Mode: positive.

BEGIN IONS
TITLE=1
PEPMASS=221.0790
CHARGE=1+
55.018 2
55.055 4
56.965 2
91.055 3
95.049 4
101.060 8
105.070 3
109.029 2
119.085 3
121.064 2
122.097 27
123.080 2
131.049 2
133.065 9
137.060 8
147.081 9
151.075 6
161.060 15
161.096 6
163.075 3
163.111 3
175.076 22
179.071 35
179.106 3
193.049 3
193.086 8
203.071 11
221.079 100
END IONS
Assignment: Tentative composition C10H14NaO4+. This ion alone may not settle the call. tR 1.2 min.
Annotated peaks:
55.018 = C3H3O+
55.055 = C4H7+
91.055 = C7H7+
95.049 = C6H7O+
101.060 = C5H9O2+
105.070 = C8H9+
109.029 = C6H5O2+
119.085 = C9H11+
121.064 = C8H9O+
123.080 = C8H11O+ (C2H3NaO3 lost)
131.049 = C9H7O+ (CH7NaO3 lost)
133.065 = C9H9O+ (CH5NaO3 lost)
137.060 = C8H9O2+ (C2H5NaO2 lost)
147.081 = C10H11O+ (H3NaO3 lost)
151.075 = C9H11O2+ (CH3NaO2 lost)
161.060 = C10H9O2+ (H5NaO2 lost)
163.075 = C10H11O2+ (H3NaO2 lost)
179.071 = C10H11O3+ (H3NaO lost)
221.079 = C10H14NaO4+ precursor

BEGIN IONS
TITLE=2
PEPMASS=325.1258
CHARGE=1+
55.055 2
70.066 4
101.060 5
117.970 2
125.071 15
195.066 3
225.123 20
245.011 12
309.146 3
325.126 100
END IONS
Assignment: By mass alone: 125.071 C6H9N2O+, 101.060 C5H9O2+, 70.066 C4H8N+, 55.055 C4H7+. Commonly read as 70.066 (proline immonium), though other structures fit. tR 1.2 min.

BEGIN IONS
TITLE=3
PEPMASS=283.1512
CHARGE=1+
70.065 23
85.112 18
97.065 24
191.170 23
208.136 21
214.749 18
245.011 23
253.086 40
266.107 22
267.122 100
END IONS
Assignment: By mass alone: 97.065 C6H9O+, 70.065 C4H8N+. Commonly read as 70.065 (proline immonium), though other structures fit. tR 1.2 min.

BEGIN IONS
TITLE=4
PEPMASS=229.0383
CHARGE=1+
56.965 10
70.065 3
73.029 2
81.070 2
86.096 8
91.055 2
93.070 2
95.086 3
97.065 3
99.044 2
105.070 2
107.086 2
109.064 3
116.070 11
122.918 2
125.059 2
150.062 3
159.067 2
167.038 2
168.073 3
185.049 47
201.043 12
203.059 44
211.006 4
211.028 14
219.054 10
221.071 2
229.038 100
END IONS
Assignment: Likely metal adduct ion. tR 1.2 min.

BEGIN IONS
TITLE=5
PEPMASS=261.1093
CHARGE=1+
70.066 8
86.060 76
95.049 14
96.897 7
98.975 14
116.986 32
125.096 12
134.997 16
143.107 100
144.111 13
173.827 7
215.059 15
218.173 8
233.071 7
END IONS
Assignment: By mass alone: 143.107 C8H15O2+, 95.049 C6H7O+, 86.060 C4H8NO+, 70.066 C4H8N+. tR 1.3 min.

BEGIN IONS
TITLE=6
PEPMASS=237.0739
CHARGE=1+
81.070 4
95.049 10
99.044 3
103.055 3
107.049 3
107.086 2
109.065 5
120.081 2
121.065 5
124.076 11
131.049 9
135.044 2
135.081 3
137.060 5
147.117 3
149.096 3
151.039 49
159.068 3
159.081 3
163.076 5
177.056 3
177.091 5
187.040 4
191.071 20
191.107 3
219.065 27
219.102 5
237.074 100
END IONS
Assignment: By mass alone: 135.081 C9H11O+, 121.065 C8H9O+, 109.065 C7H9O+, 107.086 C8H11+, 107.049 C7H7O+, 99.044 C5H7O2+, 95.049 C6H7O+, 81.070 C6H9+. tR 1.3 min.

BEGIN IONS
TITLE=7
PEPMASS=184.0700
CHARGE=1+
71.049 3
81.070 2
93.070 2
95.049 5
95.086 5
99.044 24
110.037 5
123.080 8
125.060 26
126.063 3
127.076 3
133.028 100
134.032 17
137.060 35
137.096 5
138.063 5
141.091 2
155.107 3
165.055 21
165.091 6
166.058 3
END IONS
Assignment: By mass alone: 99.044 C5H7O2+. tR 1.3 min.

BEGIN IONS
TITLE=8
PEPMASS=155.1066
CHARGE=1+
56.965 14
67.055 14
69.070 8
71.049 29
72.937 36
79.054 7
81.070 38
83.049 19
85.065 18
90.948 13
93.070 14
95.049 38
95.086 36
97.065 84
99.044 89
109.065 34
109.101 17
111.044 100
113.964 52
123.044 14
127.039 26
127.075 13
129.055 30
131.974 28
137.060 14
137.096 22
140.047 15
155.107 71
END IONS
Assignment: C9H15O2+; most likely C9H14O2 as [M+H]+. No structure assigned. tR 1.3 min.
Annotated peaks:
67.055 = C5H7+ (C4H8O2 lost)
69.070 = C5H9+ (C4H6O2 lost)
71.049 = C4H7O+ (C5H8O lost)
79.054 = C6H7+ (C3H8O2 lost)
81.070 = C6H9+ (C3H6O2 lost)
83.049 = C5H7O+ (C4H8O lost)
85.065 = C5H9O+ (C4H6O lost)
93.070 = C7H9+ (C2H6O2 lost)
95.049 = C6H7O+ (C3H8O lost)
95.086 = C7H11+ (C2H4O2 lost)
97.065 = C6H9O+ (C3H6O lost)
99.044 = C5H7O2+ (C4H8 lost)
109.065 = C7H9O+ (C2H6O lost)
109.101 = C8H13+ (CH2O2 lost)
111.044 = C6H7O2+ (C3H8 lost)
127.075 = C7H11O2+ (C2H4 lost)
137.096 = C9H13O+ (H2O lost)
155.107 = C9H15O2+ precursor

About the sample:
Sample origin: Homo sapiens
Mass spectrometer: Q Exactive
Method: C18 RP-UHPLC Q Exactive positive
Material: feces
Swab type: S3
Extract: 90% methanol
Study: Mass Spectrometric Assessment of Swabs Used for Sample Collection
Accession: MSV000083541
